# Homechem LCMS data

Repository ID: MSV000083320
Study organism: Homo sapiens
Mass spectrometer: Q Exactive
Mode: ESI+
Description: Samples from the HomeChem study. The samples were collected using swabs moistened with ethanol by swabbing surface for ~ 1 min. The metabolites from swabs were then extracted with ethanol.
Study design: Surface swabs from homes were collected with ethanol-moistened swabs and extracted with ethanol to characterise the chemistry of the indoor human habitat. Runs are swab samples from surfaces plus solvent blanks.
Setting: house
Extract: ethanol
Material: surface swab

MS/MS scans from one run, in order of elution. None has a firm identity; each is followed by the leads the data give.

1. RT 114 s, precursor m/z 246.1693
mass=85.0283 y=999 assignment=C4H5O2+ (loss of C8H19NO2), mass=246.1696 y=328 assignment=precursor, mass=146.0809 y=129 assignment=C6H12NO3+ (loss of C6H12O), mass=187.0956 y=112 assignment=C9H15O4+ (loss of C3H9N), mass=132.0290 y=91 assignment=C4H6NO4+ (loss of C8H18), mass=128.0704 y=71 assignment=C6H10NO2+ (loss of C6H14O2), mass=98.0597 y=53 assignment=C5H8NO+ (loss of C7H16O3), mass=211.0960 y=51, mass=218.8019 y=32, mass=167.1425 y=31, mass=165.0913 y=31
Best ion formula, uncertain: C12H24NO4+.

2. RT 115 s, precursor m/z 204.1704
mass=112.0867 y=999 assignment=C5H10N3+ (loss of C4H12O2), mass=144.1380 y=246 assignment=C8H18NO+ (loss of CH4N2O), mass=158.1285 y=215 assignment=C7H16N3O+ (loss of C2H6O), mass=99.0803 y=59 assignment=C6H11O+ (loss of C3H11N3O), mass=142.0858 y=31
Best ion formula, uncertain: C9H22N3O2+.
Ranked candidates for C9H21N3O2 [M+H]+: 2-(4,4-diethoxybutyl)guanidine, CCOC(CCCN=C(N)N)OCC (0.42); not listed (0.58)

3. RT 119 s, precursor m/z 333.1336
mass=167.0701 y=999 assignment=C9H11O3+ (loss of C9H10O3), mass=137.0595 y=766 assignment=C8H9O2+ (loss of C10H12O4), mass=275.1094 y=245, mass=173.0781 y=95, mass=197.0784 y=74, mass=287.1472 y=50, mass=311.2018 y=45, mass=303.1431 y=45, mass=178.9182 y=43, mass=121.0648 y=40 assignment=C8H9O+, mass=115.0060 y=39
Composition C18H21O6+; not identified further. This scan alone may not settle the call.

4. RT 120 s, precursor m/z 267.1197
mass=267.1195 y=999 assignment=precursor, mass=209.1168 y=508 assignment=C12H17O3+ (loss of H3NaO2), mass=125.0595 y=234 assignment=C7H9O2+ (loss of C5H11NaO3), mass=249.1484 y=131, mass=99.0440 y=122 assignment=C5H7O2+ (loss of C7H13NaO3), mass=191.1064 y=112 assignment=C12H15O2+ (loss of H5NaO3), mass=123.0801 y=107 assignment=C8H11O+ (loss of C4H9NaO4), mass=109.0642 y=83 assignment=C7H9O+ (loss of C5H11NaO4), mass=207.1000 y=82, mass=149.0955 y=79 assignment=C10H13O+ (loss of C2H7NaO4), mass=173.0954 y=79 assignment=C12H13O+ (loss of H7NaO4), mass=121.0643 y=74 assignment=C8H9O+ (loss of C4H11NaO4), mass=101.0595 y=74 assignment=C5H9O2+ (loss of C7H11NaO3), mass=119.0850 y=72 assignment=C9H11+ (loss of C3H9NaO5)
Ion C12H20NaO5+, likely [M+Na]+ of C12H20O5; structure open.

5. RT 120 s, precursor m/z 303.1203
mass=137.0595 y=999 assignment=C8H9O2+ (loss of C9H10O3), mass=183.0803 y=270 assignment=C13H11O+ (loss of C4H8O4), mass=271.0962 y=265 assignment=C16H15O4+ (loss of CH4O), mass=243.1009 y=264 assignment=C15H15O3+ (loss of C2H4O2), mass=211.0752 y=264 assignment=C14H11O2+ (loss of C3H8O3), mass=288.0984 y=166 assignment=C16H16O5+•, mass=151.0753 y=129 assignment=C9H11O2+ (loss of C8H8O3), mass=165.0696 y=124 assignment=C13H9+ (loss of C4H10O5), mass=131.0489 y=110 assignment=C9H7O+ (loss of C8H12O4), mass=153.0543 y=84 assignment=C8H9O3+ (loss of C9H10O2), mass=163.0754 y=79 assignment=C10H11O2+ (loss of C7H8O3), mass=239.0709 y=78 assignment=C15H11O3+ (loss of C2H8O2), mass=225.0906 y=67 assignment=C15H13O2+ (loss of C2H6O3), mass=119.0491 y=62 assignment=C8H7O+ (loss of C9H12O4)
Best ion formula, uncertain: C17H19O5+. This scan alone may not settle the call.

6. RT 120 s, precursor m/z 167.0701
mass=167.0700 y=999 assignment=precursor, mass=107.0853 y=173, mass=109.0646 y=108 assignment=C7H9O+ (loss of C2H2O2), mass=149.0959 y=105, mass=123.0438 y=93 assignment=C7H7O2+ (loss of C2H4O), mass=139.0751 y=71 assignment=C8H11O2+ (loss of CO), mass=121.1009 y=69, mass=93.0697 y=56 assignment=C7H9+ (loss of C2H2O3), mass=121.0647 y=48 assignment=C8H9O+ (loss of CH2O2), mass=79.0543 y=41 assignment=C6H7+ (loss of C3H4O3), mass=124.0519 y=37 assignment=C7H8O2+•, mass=152.0467 y=35 assignment=C8H8O3+•, mass=123.0800 y=35 assignment=C8H11O+ (loss of CO2), mass=81.0699 y=33 assignment=C6H9+ (loss of C3H2O3)
Ion C9H11O3+, likely [M+H]+ of C9H10O3; structure open.

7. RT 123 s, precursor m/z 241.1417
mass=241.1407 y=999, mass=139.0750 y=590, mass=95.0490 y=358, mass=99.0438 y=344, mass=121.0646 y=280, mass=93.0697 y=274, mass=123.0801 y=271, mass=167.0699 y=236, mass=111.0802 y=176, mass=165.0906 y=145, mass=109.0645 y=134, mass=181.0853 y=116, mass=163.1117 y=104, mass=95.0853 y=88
Mass differences fit C6H10O4 to 95.0853. Fragments with one fitting formula: 163.1117 C11H15O+, 123.0801 C8H11O+, 121.0646 C8H9O+, 111.0802 C7H11O+, 109.0645 C7H9O+, 99.0438 C5H7O2+, 95.0853 C7H11+, 95.0490 C6H7O+, 93.0697 C7H9+. No formula scored well. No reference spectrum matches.

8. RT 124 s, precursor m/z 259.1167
mass=139.0750 y=999 assignment=C8H11O2+ (loss of C4H8O4), mass=259.1159 y=352 assignment=precursor, mass=167.0699 y=315 assignment=C9H11O3+ (loss of C3H8O3), mass=93.0697 y=310 assignment=C7H9+ (loss of C5H10O6), mass=121.0645 y=234 assignment=C8H9O+ (loss of C4H10O5), mass=111.0802 y=232 assignment=C7H11O+ (loss of C5H8O5), mass=185.0801 y=69 assignment=C9H13O4+ (loss of C3H6O2), mass=98.9752 y=60, mass=79.0542 y=55 assignment=C6H7+ (loss of C6H12O6), mass=83.0855 y=53 assignment=C6H11+ (loss of C6H8O6), mass=153.0545 y=34
Composition C12H19O6+; not identified further. This scan alone may not settle the call.
